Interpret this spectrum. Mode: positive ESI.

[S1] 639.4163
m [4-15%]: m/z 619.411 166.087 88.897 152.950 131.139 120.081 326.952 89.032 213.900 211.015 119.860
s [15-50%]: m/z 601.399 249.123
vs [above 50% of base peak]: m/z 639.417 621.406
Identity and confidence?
Neutral losses: H2O to 621.406. Low-mass fragments fit 166.087 C9H12NO2+, 120.081 C8H10N+. It comes off at 8.8 min.

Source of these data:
Sample origin: Bifidobacterium longum
Acquired on: Orbitrap Fusion Lumos
Preparation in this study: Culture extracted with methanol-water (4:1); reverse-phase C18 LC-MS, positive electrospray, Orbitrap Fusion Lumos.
Time: 8 hours
Extract: methanol-water (4:1)
Method: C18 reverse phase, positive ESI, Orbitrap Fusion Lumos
Material: culture
Treatment: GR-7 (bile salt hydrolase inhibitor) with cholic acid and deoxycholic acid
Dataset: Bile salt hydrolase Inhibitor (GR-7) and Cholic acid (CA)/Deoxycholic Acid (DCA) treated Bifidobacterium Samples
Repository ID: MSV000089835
